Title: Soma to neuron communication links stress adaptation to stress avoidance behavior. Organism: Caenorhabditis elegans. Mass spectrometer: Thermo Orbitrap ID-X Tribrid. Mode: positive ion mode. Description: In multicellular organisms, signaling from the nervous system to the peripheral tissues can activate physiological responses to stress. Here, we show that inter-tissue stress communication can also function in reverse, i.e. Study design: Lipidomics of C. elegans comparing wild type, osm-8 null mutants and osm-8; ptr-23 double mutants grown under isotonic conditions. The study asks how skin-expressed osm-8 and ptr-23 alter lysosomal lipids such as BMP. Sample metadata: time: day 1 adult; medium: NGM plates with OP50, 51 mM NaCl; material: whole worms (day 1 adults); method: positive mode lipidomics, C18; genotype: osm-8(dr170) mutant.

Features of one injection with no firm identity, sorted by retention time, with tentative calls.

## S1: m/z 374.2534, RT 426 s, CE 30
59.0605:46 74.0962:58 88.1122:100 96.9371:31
Best ion formula, uncertain: C19H36NO6+. A better scan would help confirm this. The spectrum may be mixed.
Annotated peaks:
  88.1122 = C5H14N+
  74.0962 = C4H12N+

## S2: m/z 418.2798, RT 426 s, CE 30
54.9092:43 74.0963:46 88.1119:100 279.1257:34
Best ion formula, uncertain: C21H40NO7+. A better scan would help confirm this. The spectrum may be mixed.
Annotated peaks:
  88.1119 = C5H14N+
  74.0963 = C4H12N+

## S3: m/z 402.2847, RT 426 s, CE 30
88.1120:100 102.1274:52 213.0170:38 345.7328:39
Best ion formula, uncertain: C21H40NO6+. A better scan would help confirm this. The spectrum may be mixed.
Annotated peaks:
  102.1274 = C6H16N+
  88.1120 = C5H14N+

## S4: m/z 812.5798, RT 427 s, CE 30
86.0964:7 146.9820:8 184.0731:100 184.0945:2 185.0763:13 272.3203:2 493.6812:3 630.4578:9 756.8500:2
Best ion formula, uncertain: C45H83NO9P+.
Annotated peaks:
  184.0731 = C5H15NO4P+
  86.0964 = C5H12N+

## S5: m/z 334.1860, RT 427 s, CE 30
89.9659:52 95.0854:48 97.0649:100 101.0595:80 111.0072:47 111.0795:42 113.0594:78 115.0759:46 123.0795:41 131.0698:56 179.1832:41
Ion C15H28NO7+, likely [M+NH4]+ of C15H24O7; structure open.
Annotated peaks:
  131.0698 = C6H11O3+
  123.0795 = C8H11O+
  115.0759 = C6H11O2+
  113.0594 = C6H9O2+
  111.0795 = C7H11O+
  111.0072 = C5H3O3+
  101.0595 = C5H9O2+
  97.0649 = C6H9O+
  95.0854 = C7H11+

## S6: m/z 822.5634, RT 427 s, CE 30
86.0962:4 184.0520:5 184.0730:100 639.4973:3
Best ion formula, uncertain: C44H82NNaO9P+. This ion alone may not settle the call.
Annotated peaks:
  86.0962 = C5H12N+

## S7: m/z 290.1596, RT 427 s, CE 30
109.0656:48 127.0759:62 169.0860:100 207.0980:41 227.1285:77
Ion formula C13H24NO6+; adduct and structure open. A better scan would help confirm this. The spectrum may be mixed.

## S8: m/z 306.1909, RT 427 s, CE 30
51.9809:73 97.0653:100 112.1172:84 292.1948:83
Best ion formula, uncertain: C14H28NO6+. A better scan would help confirm this. Much of the strong signal is not assigned to this ion.

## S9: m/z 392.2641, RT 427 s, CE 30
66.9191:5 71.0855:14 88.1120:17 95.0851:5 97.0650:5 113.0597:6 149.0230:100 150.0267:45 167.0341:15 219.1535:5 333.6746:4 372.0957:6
Best ion formula, uncertain: C19H38NO7+. This ion alone may not settle the call. The spectrum may be mixed.
Annotated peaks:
  167.0341 = C8H7O4+
  149.0230 = C8H5O3+
  113.0597 = C6H9O2+
  97.0650 = C6H9O+
  95.0851 = C7H11+
  88.1120 = C5H14N+
  71.0855 = C5H11+

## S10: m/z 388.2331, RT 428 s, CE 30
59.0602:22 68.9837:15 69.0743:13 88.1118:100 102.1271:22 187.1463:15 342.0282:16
Small ions: 102.1271 C6H16N+, 88.1118 C5H14N+, 59.0602 C2H7N2+. The spectrum may be mixed.

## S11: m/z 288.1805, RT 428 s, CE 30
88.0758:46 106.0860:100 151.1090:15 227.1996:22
Ion formula C14H26NO5+; adduct and structure open. A better scan would help confirm this. The spectrum may be mixed.
Annotated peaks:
  106.0860 = C4H12NO2+
  88.0758 = C4H10NO+

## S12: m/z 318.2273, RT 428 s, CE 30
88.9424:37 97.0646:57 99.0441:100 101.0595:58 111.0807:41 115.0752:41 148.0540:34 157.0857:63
Best ion formula, uncertain: C16H32NO5+. The spectrum may be mixed.
Annotated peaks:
  157.0857 = C8H13O3+
  115.0752 = C6H11O2+
  111.0807 = C7H11O+
  101.0595 = C5H9O2+
  99.0441 = C5H7O2+
  97.0646 = C6H9O+

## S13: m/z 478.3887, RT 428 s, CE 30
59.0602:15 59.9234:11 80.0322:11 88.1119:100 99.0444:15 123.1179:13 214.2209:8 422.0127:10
Best ion formula, uncertain: C29H52NO4+. A better scan would help confirm this. The spectrum may be mixed.
Annotated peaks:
  99.0444 = C5H7O2+
  88.1119 = C5H14N+

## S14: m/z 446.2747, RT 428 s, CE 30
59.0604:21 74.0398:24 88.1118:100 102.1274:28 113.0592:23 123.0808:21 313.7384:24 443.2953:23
Small ions: 113.0592 C6H9O2+, 102.1274 C6H16N+, 88.1118 C5H14N+, 59.0604 C2H7N2+. The spectrum may be mixed.

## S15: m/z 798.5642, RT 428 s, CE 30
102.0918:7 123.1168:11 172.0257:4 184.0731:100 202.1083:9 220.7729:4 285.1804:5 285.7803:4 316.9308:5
Ion C44H81NO9P+, likely [M+H]+ of C44H80NO9P; structure open. The spectrum may be mixed.
Annotated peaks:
  184.0731 = C5H15NO4P+
  123.1168 = C9H15+
  102.0918 = C5H12NO+

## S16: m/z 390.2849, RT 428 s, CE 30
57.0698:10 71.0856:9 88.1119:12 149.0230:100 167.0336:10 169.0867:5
Best ion formula, uncertain: C20H40NO6+. This ion alone may not settle the call. The spectrum may be mixed.
Annotated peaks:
  167.0336 = C8H7O4+
  149.0230 = C8H5O3+
  88.1119 = C5H14N+
  71.0856 = C5H11+
  57.0698 = C4H9+

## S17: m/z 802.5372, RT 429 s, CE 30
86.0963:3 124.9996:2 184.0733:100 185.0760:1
Ion C46H77NO8P+, likely [M+H]+ of C46H76NO8P; structure open. Class: Glycerophospholipids.
Annotated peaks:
  184.0733 = C5H15NO4P+

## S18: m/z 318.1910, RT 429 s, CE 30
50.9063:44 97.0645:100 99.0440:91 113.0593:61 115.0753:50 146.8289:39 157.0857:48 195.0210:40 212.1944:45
Best ion formula, uncertain: C15H28NO6+.
Annotated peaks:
  157.0857 = C8H13O3+
  115.0753 = C6H11O2+
  113.0593 = C6H9O2+
  99.0440 = C5H7O2+
  97.0645 = C6H9O+

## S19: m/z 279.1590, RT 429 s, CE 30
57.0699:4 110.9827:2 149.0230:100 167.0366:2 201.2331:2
Ion C16H23O4+, likely [M+H]+ of C16H22O4; structure open.
Annotated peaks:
  149.0230 = C8H5O3+
  57.0699 = C4H9+
Candidates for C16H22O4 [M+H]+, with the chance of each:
  Diisobutyl phthalate, CC(C)COC(=O)c1ccccc1C(=O)OCC(C)C, p=26%
  Dibutyl phthalate, CCCCOC(=O)c1ccccc1C(=O)OCCCC, p=10%
  Octyl hydrogen phthalate, CCCCCCCCOC(=O)c1ccccc1C(=O)O, p=6%
  none of these, p=58%

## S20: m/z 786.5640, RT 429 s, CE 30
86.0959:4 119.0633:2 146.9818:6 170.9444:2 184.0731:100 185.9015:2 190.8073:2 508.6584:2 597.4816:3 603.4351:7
Best ion formula, uncertain: C43H81NO9P+.
Annotated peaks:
  184.0731 = C5H15NO4P+

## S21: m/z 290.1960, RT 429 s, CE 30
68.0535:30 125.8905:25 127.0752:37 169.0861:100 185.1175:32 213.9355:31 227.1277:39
Ion C14H28NO5+, likely [M+NH4]+ of C14H24O5; structure open. Much of the strong signal is not assigned to this ion. The spectrum may be mixed.

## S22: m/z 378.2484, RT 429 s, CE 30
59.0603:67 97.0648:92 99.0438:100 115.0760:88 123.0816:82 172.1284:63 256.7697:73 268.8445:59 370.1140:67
Best ion formula, uncertain: C18H36NO7+. A better scan would help confirm this. The spectrum may be mixed.

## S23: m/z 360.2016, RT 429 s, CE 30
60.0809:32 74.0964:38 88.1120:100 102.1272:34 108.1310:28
Best ion formula, uncertain: C17H30NO7+. This ion alone may not settle the call. The spectrum may be mixed.
Annotated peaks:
  102.1272 = C6H16N+
  88.1120 = C5H14N+
  74.0964 = C4H12N+
  60.0809 = C3H10N+

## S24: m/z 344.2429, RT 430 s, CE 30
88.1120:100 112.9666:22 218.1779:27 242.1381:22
Best ion formula, uncertain: C18H34NO5+. The spectrum may be mixed.
Annotated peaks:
  242.1381 = C12H20NO4+
  88.1120 = C5H14N+

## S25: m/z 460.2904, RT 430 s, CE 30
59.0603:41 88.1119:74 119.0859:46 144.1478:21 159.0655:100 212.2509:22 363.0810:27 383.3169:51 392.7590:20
Small ions: 88.1119 C5H14N+, 59.0603 C2H7N2+. The spectrum may be mixed.
